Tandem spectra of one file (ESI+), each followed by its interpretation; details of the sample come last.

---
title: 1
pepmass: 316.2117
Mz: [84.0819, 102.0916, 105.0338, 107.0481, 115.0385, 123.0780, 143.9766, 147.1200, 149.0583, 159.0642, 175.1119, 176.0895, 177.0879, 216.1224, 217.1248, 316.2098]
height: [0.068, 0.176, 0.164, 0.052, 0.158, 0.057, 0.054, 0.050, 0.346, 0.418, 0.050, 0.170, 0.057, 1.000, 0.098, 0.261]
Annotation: [M+H]+ of C16H29NO5; a weak lead is COC(=O)CCC(=O)OCCN1C(C)(C)CC(O)CC1(C)C or something close to it. Estimated probability 0.52. Retention time: 91 s.
Possible structures for C16H29NO5 [M+H]+ (probability): COC(=O)CCC(=O)OCCN1C(C)(C)CC(O)CC1(C)C (41%); C=C(CC(=O)OC)OOCCN1C(C)(C)CC(O)CC1(C)C (7%); COC(=O)CCC(=O)OCCN1C(C)(C)CCC(O)C1(C)C (5%); other (47%)
Assigned peaks: 102.0916 = C5H12NO+; 105.0338 = C7H5O+; 107.0481 = C7H7O+; 115.0385 = C5H7O3+; 149.0583 = C9H9O2+; 159.0642 = C7H11O4+; 216.1224 = C10H18NO4+; 316.2098 = precursor

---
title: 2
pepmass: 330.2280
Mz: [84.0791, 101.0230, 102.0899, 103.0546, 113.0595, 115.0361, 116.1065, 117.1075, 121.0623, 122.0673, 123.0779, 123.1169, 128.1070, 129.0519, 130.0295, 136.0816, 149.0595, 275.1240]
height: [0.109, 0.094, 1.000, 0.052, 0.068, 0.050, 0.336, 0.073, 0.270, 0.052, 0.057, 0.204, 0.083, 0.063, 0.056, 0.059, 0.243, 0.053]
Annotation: Ion C17H32NO5+, likely [M+H]+ of C17H31NO5; structure open. Estimated probability 0.73. Retention time: 155 s.
Possible structures for C17H31NO5 [M+H]+ (probability): CCOC(=O)CCC(=O)OC1CC(C)(C)N(CCO)C(C)(C)C1 (in silico) (19%); other (81%)
Assigned peaks: 101.0230 = C4H5O3+; 102.0899 = C5H12NO+; 103.0546 = C8H7+; 113.0595 = C6H9O2+; 116.1065 = C6H14NO+; 123.1169 = C9H15+; 128.1070 = C7H14NO+; 149.0595 = C9H9O2+

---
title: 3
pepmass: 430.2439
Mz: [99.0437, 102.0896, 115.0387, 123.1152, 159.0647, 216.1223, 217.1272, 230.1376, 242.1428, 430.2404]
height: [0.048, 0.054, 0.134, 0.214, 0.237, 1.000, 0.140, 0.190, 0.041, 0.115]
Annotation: Likely COC(=O)CCC(=O)OCCN1C(C)(C)CC(OC(=O)CCC(=O)OC)CC1(C)C (C21H35NO8, [M+H]+). Class: Carboxylic acids and derivatives. Estimated probability 0.76. Retention time: 169 s.
Possible structures for C21H35NO8 [M+H]+ (probability): COC(=O)CCC(=O)OCCN1C(C)(C)CC(OC(=O)CCC(=O)OC)CC1(C)C (76%); other (24%)
Assigned peaks: 99.0437 = C5H7O2+; 115.0387 = C5H7O3+ from *C(=O)CCC(=O)OC; 123.1152 = C9H15+; 159.0647 = C7H11O4+ from *CCOC(=O)CCC(=O)OC; 216.1223 = C10H18NO4+; 230.1376 = C11H20NO4+; 430.2404 = precursor

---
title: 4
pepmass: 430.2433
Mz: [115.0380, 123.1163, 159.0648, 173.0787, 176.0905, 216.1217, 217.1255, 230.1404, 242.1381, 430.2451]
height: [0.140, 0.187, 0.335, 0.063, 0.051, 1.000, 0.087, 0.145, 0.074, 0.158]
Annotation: Likely COC(=O)CCC(=O)OCCN1C(C)(C)CC(OC(=O)CCC(=O)OC)CC1(C)C (C21H35NO8, [M+H]+). Class: Carboxylic acids and derivatives. Estimated probability 0.77. Retention time: 170 s.
Possible structures for C21H35NO8 [M+H]+ (probability): COC(=O)CCC(=O)OCCN1C(C)(C)CC(OC(=O)CCC(=O)OC)CC1(C)C (77%); other (23%)
Assigned peaks: 115.0380 = C5H7O3+ from *C(=O)CCC(=O)OC; 123.1163 = C9H15+; 159.0648 = C7H11O4+ from *CCOC(=O)CCC(=O)OC; 176.0905 = C7H14NO4+; 216.1217 = C10H18NO4+; 242.1381 = C12H20NO4+; 430.2451 = precursor

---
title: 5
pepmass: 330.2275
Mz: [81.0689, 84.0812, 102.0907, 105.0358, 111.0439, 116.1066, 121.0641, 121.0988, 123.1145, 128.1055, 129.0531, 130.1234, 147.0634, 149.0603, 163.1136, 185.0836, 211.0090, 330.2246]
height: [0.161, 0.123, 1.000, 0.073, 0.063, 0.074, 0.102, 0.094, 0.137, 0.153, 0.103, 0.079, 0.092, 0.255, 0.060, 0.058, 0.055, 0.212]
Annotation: Ion C17H32NO5+, likely [M+H]+ of C17H31NO5; structure open. Estimated probability 0.74. Retention time: 152 s.
Possible structures for C17H31NO5 [M+H]+ (probability): CCOC(=O)CCC(=O)OC1CC(C)(C)N(CCO)C(C)(C)C1 (in silico) (19%); other (81%)
Assigned peaks: 81.0689 = C6H9+; 84.0812 = C5H10N+; 102.0907 = C5H12NO+; 111.0439 = C6H7O2+; 116.1066 = C6H14NO+; 121.0641 = C8H9O+; 128.1055 = C7H14NO+; 129.0531 = C6H9O3+; 147.0634 = C6H11O4+; 330.2246 = precursor

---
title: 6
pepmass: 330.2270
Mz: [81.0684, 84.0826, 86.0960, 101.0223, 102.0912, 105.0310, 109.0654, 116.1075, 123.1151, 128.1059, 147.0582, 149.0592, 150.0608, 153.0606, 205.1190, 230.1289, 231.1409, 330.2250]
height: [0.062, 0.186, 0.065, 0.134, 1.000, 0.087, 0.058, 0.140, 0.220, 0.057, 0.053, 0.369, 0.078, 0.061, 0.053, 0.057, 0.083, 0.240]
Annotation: Ion C17H32NO5+, likely [M+H]+ of C17H31NO5; structure open. Class: Fatty Acyls. This scan alone may not settle the call. Estimated probability 0.82. Retention time: 149 s.
Possible structures for C17H31NO5 [M+H]+ (probability): CCOC(=O)CCC(=O)OC1CC(C)(C)N(CCO)C(C)(C)C1 (in silico) (16%); CCOC(=O)CCC(=O)OC(C)N1C(C)(C)CC(O)CC1(C)C (3%); other (81%)
Assigned peaks: 81.0684 = C6H9+; 86.0960 = C5H12N+; 101.0223 = C4H5O3+; 102.0912 = C5H12NO+; 116.1075 = C6H14NO+; 128.1059 = C7H14NO+; 149.0592 = C9H9O2+; 330.2250 = precursor

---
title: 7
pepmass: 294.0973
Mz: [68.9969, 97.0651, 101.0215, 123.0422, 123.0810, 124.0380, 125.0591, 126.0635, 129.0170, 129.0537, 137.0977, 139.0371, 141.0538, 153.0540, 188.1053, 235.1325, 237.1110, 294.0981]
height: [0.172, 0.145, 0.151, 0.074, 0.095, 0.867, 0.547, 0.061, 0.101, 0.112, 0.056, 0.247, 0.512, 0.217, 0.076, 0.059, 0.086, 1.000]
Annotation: Small ions: 97.0651 C6H9O+. Formula: undetermined. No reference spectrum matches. Retention time: 23 s.

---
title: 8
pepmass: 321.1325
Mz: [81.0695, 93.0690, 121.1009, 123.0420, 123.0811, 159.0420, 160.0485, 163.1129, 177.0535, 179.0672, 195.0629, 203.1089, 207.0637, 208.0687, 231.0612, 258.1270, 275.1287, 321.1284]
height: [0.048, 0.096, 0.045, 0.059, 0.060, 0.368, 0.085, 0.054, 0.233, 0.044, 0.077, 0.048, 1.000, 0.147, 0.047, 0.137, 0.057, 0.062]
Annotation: [M+H]+ of C17H20O6; a weak lead is mycophenolic acid, COc1c(C)c2c(c(O)c1CC=C(C)CCC(=O)O)C(=O)OC2 or something close to it. This scan alone may not settle the call. Estimated probability 0.69. Retention time: 241 s.
Possible structures for C17H20O6 [M+H]+ (probability): COc1c(C)c2c(c(O)c1CC=CCCCC(=O)O)C(=O)OC2 (20%); mycophenolic acid, COc1c(C)c2c(c(O)c1CC=C(C)CCC(=O)O)C(=O)OC2 (13%); COc1c(C)c2c(c(O)c1CCC(C)=CCC(=O)O)C(=O)OC2 (5%); COc1c(CC=C(C)CCC(=O)O)c(O)c(C)c2c1C(=O)OC2 (3%); COc1c(C)c2c(c(O)c1CC=C(C)CCC(=O)O)CC(=O)O2 (3%); other (56%)
Assigned peaks: 81.0695 = C6H9+; 93.0690 = C7H9+; 121.1009 = C9H13+; 177.0535 = C10H9O3+; 195.0629 = C10H11O4+; 207.0637 = C11H11O4+; 321.1284 = precursor

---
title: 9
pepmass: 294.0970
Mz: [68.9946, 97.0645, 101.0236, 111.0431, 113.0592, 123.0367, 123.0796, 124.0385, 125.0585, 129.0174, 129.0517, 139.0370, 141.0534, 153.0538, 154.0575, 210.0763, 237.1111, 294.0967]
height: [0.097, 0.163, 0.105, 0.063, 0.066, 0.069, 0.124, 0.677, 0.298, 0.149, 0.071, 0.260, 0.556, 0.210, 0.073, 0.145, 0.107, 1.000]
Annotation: Small ions: 101.0236 C4H5O3+. Formula: undetermined. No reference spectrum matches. Retention time: 21 s.

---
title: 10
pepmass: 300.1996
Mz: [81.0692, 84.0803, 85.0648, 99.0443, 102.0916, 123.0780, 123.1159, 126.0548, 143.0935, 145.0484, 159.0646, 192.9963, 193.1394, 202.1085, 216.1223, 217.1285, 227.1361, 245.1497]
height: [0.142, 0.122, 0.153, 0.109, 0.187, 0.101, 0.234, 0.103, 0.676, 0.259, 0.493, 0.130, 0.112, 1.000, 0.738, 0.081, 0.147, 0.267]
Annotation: Tentative composition C12H30NO7+. The call may need more than this one scan. Estimated probability 0.66. Retention time: 153 s.
Assigned peaks: 81.0692 = C6H9+; 85.0648 = C5H9O+; 99.0443 = C5H7O2+; 123.1159 = C9H15+; 145.0484 = C6H9O4+; 159.0646 = C7H11O4+; 216.1223 = C10H18NO4+ (loss of C2H12O3)

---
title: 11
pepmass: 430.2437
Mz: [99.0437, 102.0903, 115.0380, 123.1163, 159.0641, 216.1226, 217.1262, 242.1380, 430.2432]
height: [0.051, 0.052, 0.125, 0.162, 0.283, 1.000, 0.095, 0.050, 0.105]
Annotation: Likely COC(=O)CCC(=O)OCCN1C(C)(C)CC(OC(=O)CCC(=O)OC)CC1(C)C (C21H35NO8, [M+H]+). Class: Carboxylic acids and derivatives. Estimated probability 0.78. Retention time: 176 s.
Possible structures for C21H35NO8 [M+H]+ (probability): COC(=O)CCC(=O)OCCN1C(C)(C)CC(OC(=O)CCC(=O)OC)CC1(C)C (78%); other (22%)
Assigned peaks: 99.0437 = C5H7O2+; 102.0903 = C5H12NO+; 115.0380 = C5H7O3+ from *C(=O)CCC(=O)OC; 123.1163 = C9H15+; 159.0641 = C7H11O4+ from *CCOC(=O)CCC(=O)OC; 216.1226 = C10H18NO4+; 242.1380 = C12H20NO4+; 430.2432 = precursor

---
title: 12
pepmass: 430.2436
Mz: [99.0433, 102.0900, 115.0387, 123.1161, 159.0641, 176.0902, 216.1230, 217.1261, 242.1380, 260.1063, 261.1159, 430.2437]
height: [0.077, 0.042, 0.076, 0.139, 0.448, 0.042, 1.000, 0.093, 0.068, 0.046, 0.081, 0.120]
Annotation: Likely COC(=O)CCC(=O)OCCN1C(C)(C)CC(OC(=O)CCC(=O)OC)CC1(C)C (C21H35NO8, [M+H]+). Class: Carboxylic acids and derivatives. Estimated probability 0.76. Retention time: 174 s.
Possible structures for C21H35NO8 [M+H]+ (probability): COC(=O)CCC(=O)OCCN1C(C)(C)CC(OC(=O)CCC(=O)OC)CC1(C)C (76%); other (24%)
Assigned peaks: 99.0433 = C5H7O2+; 102.0900 = C5H12NO+; 115.0387 = C5H7O3+ from *C(=O)CCC(=O)OC; 123.1161 = C9H15+; 159.0641 = C7H11O4+ from *CCOC(=O)CCC(=O)OC; 176.0902 = C7H14NO4+; 216.1230 = C10H18NO4+; 242.1380 = C12H20NO4+; 430.2437 = precursor

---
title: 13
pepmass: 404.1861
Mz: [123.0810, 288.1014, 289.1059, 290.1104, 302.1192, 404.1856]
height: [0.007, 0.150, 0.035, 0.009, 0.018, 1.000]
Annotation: Ranked ion formulas (unconfirmed): C22H27FNO5+ (100% of fragment height). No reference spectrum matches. Retention time: 202 s.

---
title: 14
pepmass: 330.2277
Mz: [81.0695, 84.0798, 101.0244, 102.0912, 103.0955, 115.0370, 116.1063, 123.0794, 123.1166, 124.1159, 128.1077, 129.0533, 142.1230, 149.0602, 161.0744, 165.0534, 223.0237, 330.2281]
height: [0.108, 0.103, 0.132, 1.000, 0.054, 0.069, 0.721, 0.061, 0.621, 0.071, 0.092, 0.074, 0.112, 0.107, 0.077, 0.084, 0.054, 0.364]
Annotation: Ion C17H32NO5+, likely [M+H]+ of C17H31NO5; structure open. Estimated probability 0.76. Retention time: 158 s.
Possible structures for C17H31NO5 [M+H]+ (probability): CCOC(=O)CCC(=O)OC1CC(C)(C)N(CCO)C(C)(C)C1 (in silico) (19%); other (81%)
Assigned peaks: 81.0695 = C6H9+; 84.0798 = C5H10N+; 102.0912 = C5H12NO+; 116.1063 = C6H14NO+; 123.1166 = C9H15+; 129.0533 = C6H9O3+; 142.1230 = C8H16NO+; 165.0534 = C9H9O3+; 330.2281 = precursor

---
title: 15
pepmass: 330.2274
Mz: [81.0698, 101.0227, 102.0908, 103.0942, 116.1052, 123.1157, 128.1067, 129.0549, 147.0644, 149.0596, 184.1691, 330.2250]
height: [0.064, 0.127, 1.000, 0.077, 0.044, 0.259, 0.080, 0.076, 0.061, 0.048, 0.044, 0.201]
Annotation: Ion C17H32NO5+, likely [M+H]+ of C17H31NO5; structure open. Class: Fatty Acyls. Estimated probability 0.88. Retention time: 159 s.
Possible structures for C17H31NO5 [M+H]+ (probability): CCOC(=O)CCC(=O)OC1CC(C)(C)N(CCO)C(C)(C)C1 (in silico) (20%); CCOC(=O)CCC(=O)OC(C)N1C(C)(C)CC(O)CC1(C)C (3%); other (77%)
Assigned peaks: 81.0698 = C6H9+; 101.0227 = C4H5O3+; 102.0908 = C5H12NO+; 123.1157 = C9H15+; 128.1067 = C7H14NO+; 129.0549 = C6H9O3+; 147.0644 = C6H11O4+; 149.0596 = C9H9O2+; 184.1691 = C11H22NO+; 330.2250 = precursor

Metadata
Organism: Trichosporiella cerebriformis
Instrument: impact HD
Preparation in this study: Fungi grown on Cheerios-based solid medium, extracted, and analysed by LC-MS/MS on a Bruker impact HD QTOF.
Material: fungal culture extract
Medium: Cheerios-based medium
Study: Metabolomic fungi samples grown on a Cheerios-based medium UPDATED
Keywords: Metabolomic, fungi, Microbes, Cheerios
